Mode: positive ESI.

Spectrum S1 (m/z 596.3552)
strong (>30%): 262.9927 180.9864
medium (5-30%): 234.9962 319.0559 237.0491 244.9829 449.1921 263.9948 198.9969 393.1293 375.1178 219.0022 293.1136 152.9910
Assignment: Ion formula probably C28H55NO10P+. Another ion of the same compound would help confirm this. RT 511 s.

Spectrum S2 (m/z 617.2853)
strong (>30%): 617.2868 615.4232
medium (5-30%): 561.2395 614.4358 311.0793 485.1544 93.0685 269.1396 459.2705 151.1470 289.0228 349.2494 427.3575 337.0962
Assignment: By mass alone: 151.1470 C11H19+. Formula: undetermined. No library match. RT 511 s.

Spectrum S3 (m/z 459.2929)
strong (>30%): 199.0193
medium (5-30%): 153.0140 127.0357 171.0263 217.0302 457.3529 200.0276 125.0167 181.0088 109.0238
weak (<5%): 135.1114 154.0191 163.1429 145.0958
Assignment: Ion formula probably C24H43O8+. A better scan would help confirm this. RT 512 s.

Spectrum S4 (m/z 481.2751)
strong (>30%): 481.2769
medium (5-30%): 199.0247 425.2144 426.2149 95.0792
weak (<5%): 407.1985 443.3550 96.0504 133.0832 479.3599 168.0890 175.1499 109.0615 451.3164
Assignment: Ion formula C24H42NaO8+; adduct and structure open. Another ion of the same compound would help confirm this. RT 512 s.

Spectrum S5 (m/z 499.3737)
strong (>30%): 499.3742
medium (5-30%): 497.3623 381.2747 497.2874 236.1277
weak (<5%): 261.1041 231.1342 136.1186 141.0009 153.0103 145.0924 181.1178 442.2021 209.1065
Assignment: Ion formula probably C30H52NaO4+. A better scan would help confirm this. RT 515 s.

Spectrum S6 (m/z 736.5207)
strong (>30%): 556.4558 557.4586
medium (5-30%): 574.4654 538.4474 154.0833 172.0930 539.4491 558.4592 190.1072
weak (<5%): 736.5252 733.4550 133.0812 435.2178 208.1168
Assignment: C38H74NO12+; most likely C38H73NO12 as [M+H]+. No structure assigned. RT 516 s.
Assigned peaks: 736.5252 precursor; 574.4654 C32H64NO7+; 556.4558 C32H62NO6+; 538.4474 C32H60NO5+; 190.1072 C8H16NO4+
Structure candidates for C38H73NO12 [M+H]+, most likely first: CCCCCCCCCCCCCCCCCCCCCCC(O)C(=O)NC(COC1OC(CO)C(O)C(O)C1O)C(O)C(O)CCCC(=O)O (in silico) 13%; something else 87%

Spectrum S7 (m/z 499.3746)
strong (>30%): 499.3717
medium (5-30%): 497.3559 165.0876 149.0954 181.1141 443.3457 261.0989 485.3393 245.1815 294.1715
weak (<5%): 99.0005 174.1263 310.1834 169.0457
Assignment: Ion formula probably C30H52NaO4+. A better scan would help confirm this. RT 516 s.

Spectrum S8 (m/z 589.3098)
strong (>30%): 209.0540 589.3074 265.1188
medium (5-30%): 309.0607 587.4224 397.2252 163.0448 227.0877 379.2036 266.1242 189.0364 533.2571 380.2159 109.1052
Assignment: Formula: undetermined. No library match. RT 519 s.

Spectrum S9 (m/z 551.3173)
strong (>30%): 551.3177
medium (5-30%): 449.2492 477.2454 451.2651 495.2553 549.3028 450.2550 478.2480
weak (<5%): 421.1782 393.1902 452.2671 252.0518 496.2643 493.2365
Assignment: C28H48NaO9+; most likely C28H48O9 as [M+Na]+. No structure assigned. Another ion of the same compound would help confirm this. RT 523 s.
Assigned peaks: 551.3177 precursor; 495.2553 C24H40NaO9+ (C4H8 lost); 477.2454 C24H38NaO8+ (C4H10O lost); 451.2651 C23H40NaO7+; 449.2492 C23H38NaO7+

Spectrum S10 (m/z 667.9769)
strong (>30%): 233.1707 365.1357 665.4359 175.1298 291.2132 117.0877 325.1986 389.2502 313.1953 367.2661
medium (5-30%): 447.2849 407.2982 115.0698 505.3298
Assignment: Formula: undetermined. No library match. RT 523 s.

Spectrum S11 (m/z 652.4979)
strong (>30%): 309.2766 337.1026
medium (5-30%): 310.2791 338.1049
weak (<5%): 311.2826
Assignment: [M+NH4]+ of C34H66O10; a weak lead is CCCCCCCCC=CCCCCCCCC(=O)OCCOCCOCCOCCOCCOCCOCCOCCO or something close to it. Class: Fatty Acyls. RT 528 s.
Assigned peaks: 309.2766 C20H37O2+
Structure candidates for C34H66O10 [M+NH4]+, most likely first: CCCCCCCCC=CCCCCCCCC(=O)OCCOCCOCCOCCOCCOCCOCCOCCO 59%; something else 41%

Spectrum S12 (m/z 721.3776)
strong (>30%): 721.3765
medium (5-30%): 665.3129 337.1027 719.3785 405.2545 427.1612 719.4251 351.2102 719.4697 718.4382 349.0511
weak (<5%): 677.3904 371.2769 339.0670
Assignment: Precursor loses CO2 to 677.3904, C4H8 to 665.3129. Formula: undetermined. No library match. RT 539 s.

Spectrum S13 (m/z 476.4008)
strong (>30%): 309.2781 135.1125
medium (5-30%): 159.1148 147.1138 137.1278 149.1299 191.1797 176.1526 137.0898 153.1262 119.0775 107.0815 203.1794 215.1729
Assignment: By mass alone: 135.1125 C5H15N2O2+, 107.0815 C3H11N2O2+. Formula: undetermined. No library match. RT 539 s.

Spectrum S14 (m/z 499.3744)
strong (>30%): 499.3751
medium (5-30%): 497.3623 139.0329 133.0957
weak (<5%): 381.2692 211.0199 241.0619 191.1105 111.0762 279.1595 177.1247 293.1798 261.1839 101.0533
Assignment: Ion formula probably C30H52NaO4+. A better scan would help confirm this. RT 549 s.

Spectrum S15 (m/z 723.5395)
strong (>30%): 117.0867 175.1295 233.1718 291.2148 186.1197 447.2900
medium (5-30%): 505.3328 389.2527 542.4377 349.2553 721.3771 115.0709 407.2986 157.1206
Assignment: Ion formula probably C42H75O9+. Another ion of the same compound would help confirm this. Some main peaks are unassigned, so the spectrum may be mixed. RT 551 s.

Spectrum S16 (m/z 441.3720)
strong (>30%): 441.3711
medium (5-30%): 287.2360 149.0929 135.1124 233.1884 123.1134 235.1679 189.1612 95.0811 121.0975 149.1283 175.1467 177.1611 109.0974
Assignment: Ion formula C30H49O2+; adduct and structure open. A better scan would help confirm this. RT 565 s.

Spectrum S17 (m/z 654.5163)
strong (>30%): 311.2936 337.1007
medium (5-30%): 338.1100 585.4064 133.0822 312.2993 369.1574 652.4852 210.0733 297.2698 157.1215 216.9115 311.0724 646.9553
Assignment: Ion formula probably C34H72NO10+. A better scan would help confirm this. RT 566 s.

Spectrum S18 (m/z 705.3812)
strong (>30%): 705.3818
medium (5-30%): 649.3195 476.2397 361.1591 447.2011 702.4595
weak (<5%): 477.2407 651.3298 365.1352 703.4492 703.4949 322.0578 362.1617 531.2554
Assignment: Ion formula probably C36H58NaO12+. A better scan would help confirm this. RT 567 s.
Assigned peaks: 705.3818 precursor; 651.3298 C32H52NaO12+ (C4H6 lost); 649.3195 C32H50NaO12+ (C4H8 lost); 531.2554 C27H40NaO9+; 476.2397 C26H36O8+•; 447.2011 C24H31O8+; 361.1591 C27H21O+

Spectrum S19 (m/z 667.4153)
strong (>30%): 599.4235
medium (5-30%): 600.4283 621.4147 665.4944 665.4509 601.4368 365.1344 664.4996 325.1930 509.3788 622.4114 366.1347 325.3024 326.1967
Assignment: Ion formula probably C38H60NaO8+. A better scan would help confirm this. RT 585 s.
Assigned peaks: 365.1344 C20H22NaO5+

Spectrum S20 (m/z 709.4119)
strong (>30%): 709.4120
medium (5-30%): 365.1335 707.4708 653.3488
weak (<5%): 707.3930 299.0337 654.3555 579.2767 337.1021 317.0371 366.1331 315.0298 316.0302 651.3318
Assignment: Precursor loses C4H8 to 653.3488. Formula: undetermined. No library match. RT 586 s.

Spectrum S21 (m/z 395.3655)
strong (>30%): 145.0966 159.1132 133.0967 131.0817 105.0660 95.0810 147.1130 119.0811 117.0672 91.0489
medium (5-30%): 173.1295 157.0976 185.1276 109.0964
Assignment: Ion formula C29H47+; adduct and structure open. A better scan would help confirm this. Some main peaks are unassigned, so the spectrum may be mixed. RT 592 s.

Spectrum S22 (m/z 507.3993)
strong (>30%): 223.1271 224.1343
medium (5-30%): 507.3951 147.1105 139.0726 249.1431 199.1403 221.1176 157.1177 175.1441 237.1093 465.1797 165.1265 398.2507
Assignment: Ion formula probably C29H56NaO5+. A better scan would help confirm this. Some main peaks are unassigned, so the spectrum may be mixed. RT 594 s.

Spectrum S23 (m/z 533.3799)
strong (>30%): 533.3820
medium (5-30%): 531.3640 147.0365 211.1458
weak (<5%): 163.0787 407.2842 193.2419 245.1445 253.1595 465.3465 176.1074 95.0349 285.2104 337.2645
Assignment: Ion formula probably C30H54NaO6+. A better scan would help confirm this. RT 596 s.

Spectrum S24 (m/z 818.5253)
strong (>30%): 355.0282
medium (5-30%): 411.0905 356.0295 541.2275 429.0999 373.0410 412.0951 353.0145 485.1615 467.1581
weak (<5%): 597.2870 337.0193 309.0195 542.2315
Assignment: Ion formula probably C42H76NO14+. Another ion of the same compound would help confirm this. RT 606 s.
Assigned peaks: 429.0999 C18H21O12+; 411.0905 C18H19O11+; 355.0282 C14H11O11+; 353.0145 C14H9O11+

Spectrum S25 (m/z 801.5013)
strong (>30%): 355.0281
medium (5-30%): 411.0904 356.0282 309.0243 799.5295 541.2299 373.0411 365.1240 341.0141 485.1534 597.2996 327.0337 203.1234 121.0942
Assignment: Ion formula probably C42H73O14+. Another ion of the same compound would help confirm this. RT 607 s.
Assigned peaks: 411.0904 C18H19O11+; 365.1240 C18H21O8+; 355.0281 C14H11O11+; 341.0141 C13H9O11+; 327.0337 C13H11O10+; 309.0243 C13H9O9+

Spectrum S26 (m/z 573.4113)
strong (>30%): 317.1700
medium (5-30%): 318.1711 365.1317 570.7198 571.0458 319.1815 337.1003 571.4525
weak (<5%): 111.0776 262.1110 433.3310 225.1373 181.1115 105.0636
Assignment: Ion formula probably C33H58NaO6+. A better scan would help confirm this. RT 609 s.
Assigned peaks: 317.1700 C17H26NaO4+

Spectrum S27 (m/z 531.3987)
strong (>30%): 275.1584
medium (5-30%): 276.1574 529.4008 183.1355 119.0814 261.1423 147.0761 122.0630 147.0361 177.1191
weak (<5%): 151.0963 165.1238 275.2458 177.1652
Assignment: By mass alone: 147.0761 C5H11N2O3+, 119.0814 C4H11N2O2+. Formula: undetermined. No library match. RT 612 s.

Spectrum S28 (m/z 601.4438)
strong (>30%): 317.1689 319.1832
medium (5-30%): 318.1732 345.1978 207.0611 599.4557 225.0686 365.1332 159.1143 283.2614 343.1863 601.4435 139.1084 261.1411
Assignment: Formula: undetermined. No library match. RT 613 s.

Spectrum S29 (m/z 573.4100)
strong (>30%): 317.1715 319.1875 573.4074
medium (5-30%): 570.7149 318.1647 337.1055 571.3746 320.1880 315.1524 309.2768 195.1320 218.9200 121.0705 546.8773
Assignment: Ion formula probably C33H58NaO6+. RT 615 s.
Assigned peaks: 573.4074 precursor; 319.1875 C17H28NaO4+; 317.1715 C17H26NaO4+

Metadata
Organism or sample type: Homo sapiens
Instrument: maXis
Study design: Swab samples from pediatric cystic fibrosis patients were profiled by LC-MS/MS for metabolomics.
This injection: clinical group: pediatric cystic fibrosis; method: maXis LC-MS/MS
Project: Pediatric CF samples
